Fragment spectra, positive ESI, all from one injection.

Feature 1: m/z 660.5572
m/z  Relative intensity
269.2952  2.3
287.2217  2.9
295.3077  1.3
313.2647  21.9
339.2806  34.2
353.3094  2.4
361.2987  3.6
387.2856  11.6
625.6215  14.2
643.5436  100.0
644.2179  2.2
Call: Composition C41H74NO5+; not identified further. This scan alone may not settle the call. Some main peaks are unassigned, so the spectrum may be mixed. RT 22.5 min.

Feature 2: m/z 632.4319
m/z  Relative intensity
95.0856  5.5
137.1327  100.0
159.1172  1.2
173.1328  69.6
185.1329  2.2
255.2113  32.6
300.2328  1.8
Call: Ranked ion formulas (unconfirmed): C40H58NO5+ (100% of fragment height). If C40H58NO5+: main product ions: 255.2113 C19H27+, 173.1328 C13H17+, 137.1327 C10H17+, 95.0856 C7H11+. RT 17.2 min.

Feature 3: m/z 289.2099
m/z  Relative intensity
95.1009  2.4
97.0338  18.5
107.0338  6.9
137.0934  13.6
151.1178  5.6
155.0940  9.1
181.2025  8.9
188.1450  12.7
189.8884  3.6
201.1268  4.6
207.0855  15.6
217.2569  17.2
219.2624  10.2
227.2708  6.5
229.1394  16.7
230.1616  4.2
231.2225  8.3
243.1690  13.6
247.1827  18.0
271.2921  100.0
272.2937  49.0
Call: Precursor loses C2H6O to 243.1690. RT 28.0 min.

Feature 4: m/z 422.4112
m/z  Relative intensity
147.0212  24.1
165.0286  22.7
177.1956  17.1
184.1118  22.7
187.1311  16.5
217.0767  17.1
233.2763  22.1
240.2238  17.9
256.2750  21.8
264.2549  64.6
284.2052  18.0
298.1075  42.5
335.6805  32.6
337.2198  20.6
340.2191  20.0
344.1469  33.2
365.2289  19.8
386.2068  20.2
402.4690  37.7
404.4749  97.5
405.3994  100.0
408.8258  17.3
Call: No confident match or formula. RT 13.5 min.

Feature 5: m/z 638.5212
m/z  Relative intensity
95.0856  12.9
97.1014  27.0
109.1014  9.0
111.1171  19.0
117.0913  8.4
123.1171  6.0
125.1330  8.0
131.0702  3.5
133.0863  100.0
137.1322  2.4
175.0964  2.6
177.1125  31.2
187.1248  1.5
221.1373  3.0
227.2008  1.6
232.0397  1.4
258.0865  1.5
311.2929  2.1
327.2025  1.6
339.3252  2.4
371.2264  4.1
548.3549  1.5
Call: Tentatively CCCCCCCCC=CCCCCCCCCOCCOCCOCCOCCOCCOCCOCCOCCO or a related isomer (C34H68O9, [M+NH4]+). (p = 0.53). RT 10.9 min.
Possible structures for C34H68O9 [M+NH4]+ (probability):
  CCCCCCCCC=CCCCCCCCCOCCOCCOCCOCCOCCOCCOCCOCCO: 53%
  CCCCCCCCC=CCCCCCCCCC(O)COCCOCCOCCOCCOCCOCCOCCO: 14%
  other: 33%
Annotated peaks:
  95.0856 C7H11+
  97.1014 C7H13+
  109.1014 C8H13+
  111.1171 C8H15+
  117.0913 C6H13O2+
  123.1171 C9H15+
  125.1330 C9H17+

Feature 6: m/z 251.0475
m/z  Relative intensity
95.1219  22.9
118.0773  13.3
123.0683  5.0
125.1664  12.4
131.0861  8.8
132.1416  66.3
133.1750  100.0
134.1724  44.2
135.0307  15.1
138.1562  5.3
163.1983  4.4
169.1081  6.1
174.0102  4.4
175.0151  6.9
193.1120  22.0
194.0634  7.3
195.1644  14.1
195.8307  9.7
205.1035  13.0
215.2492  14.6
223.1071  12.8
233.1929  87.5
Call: Fragments with one fitting formula: 131.0861 C10H11+. RT 31.5 min.

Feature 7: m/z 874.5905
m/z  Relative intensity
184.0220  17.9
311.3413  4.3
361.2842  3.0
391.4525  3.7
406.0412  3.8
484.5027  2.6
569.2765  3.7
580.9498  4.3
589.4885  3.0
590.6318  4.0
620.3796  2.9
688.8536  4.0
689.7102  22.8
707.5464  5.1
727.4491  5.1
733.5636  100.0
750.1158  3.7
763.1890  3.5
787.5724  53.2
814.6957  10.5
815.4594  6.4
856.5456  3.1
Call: Ion formula probably C48H86NNaO9P+. Another ion of the same compound would help confirm this. RT 23.0 min.

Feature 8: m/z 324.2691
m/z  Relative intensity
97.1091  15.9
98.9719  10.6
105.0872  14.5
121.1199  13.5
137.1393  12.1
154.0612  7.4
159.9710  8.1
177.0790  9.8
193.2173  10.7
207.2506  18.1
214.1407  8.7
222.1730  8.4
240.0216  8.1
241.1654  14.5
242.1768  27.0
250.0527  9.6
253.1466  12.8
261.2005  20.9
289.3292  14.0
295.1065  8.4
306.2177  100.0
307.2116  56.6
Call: Unassigned. RT 11.9 min.

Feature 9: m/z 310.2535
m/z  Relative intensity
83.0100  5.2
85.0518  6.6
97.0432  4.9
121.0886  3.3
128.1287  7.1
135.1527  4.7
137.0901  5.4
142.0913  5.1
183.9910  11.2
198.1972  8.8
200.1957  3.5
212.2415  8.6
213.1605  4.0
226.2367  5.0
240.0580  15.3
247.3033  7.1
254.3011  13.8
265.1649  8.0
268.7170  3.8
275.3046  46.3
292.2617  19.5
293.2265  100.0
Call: Ion formula probably C22H32N+. Some main peaks are unassigned, so the spectrum may be mixed. RT 12.4 min.

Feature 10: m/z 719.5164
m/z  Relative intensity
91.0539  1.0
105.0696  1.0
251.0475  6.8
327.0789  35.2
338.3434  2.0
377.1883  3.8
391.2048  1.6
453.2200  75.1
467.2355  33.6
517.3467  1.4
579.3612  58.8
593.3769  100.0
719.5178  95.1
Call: C46H72O4P+; most likely C46H71O4P as [M+H]+. No structure assigned. (p = 0.72). RT 24.7 min.
Annotated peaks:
  251.0475 C12H12O4P+
  327.0789 C18H16O4P+
  453.2200 C27H34O4P+
  467.2355 C28H36O4P+
  579.3612 C36H52O4P+
  593.3769 C37H54O4P+
  719.5178 C46H72O4P+ (precursor)

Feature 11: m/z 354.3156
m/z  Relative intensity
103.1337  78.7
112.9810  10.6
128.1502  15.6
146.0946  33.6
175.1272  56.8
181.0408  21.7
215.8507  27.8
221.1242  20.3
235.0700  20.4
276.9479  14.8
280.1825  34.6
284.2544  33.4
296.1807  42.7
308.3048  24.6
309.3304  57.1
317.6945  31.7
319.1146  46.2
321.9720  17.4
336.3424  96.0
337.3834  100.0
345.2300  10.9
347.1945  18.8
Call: No confident match or formula. RT 17.4 min.

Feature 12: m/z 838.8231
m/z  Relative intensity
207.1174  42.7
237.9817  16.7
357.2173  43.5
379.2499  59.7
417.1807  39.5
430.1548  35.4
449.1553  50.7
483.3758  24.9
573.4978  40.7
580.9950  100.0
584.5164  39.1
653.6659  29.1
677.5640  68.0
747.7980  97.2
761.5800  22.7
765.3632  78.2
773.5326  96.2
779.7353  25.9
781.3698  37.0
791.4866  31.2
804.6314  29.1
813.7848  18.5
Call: Ion formula probably C53H108NO5+. RT 30.0 min.

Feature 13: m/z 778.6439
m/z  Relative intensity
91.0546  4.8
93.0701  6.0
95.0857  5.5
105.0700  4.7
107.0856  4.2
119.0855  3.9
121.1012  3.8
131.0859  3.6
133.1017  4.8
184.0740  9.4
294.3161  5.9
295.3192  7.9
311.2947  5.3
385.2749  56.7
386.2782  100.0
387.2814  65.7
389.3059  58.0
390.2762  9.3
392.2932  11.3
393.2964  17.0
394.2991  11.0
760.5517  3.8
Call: Fragments with one fitting formula: 95.0857 C7H11+, 93.0701 C7H9+. RT 21.8 min.

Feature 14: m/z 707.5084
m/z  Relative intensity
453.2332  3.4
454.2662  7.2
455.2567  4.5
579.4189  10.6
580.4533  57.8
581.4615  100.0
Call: Ion formula probably C45H70O4P+. What was isolated is the M+2 isotope of that ion. RT 24.8 min.

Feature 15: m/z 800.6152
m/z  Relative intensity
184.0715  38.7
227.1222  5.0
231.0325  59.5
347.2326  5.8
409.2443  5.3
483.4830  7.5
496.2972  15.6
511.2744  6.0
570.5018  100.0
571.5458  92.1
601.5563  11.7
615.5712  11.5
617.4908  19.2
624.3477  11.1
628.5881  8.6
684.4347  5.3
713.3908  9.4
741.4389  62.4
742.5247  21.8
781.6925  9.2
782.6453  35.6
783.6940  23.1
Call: Ion formula probably C45H87NO8P+. RT 16.5 min.

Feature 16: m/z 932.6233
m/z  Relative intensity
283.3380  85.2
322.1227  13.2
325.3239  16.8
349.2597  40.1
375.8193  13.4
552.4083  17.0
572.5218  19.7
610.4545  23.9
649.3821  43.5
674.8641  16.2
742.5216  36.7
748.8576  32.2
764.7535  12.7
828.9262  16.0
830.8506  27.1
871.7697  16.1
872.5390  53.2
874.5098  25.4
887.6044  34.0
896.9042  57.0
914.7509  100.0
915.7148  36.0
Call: Ion formula probably C49H91NO13P+. RT 18.9 min.

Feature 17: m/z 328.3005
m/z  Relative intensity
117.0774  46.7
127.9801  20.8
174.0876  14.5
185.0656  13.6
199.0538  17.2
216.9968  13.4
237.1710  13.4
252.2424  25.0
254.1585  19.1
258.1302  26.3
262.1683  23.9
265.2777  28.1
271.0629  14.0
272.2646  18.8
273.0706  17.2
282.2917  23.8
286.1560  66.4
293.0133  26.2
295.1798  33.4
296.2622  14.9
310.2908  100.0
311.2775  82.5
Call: Precursor loses H2O to 310.2908. RT 15.5 min.

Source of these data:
Source: Homo sapiens
MS platform: LTQ Orbitrap Velos
Run details: material: cells; strain: HEK293T-ACE2; treatment: SARS-CoV-2 infection (USA-WA1/2020)
Dataset: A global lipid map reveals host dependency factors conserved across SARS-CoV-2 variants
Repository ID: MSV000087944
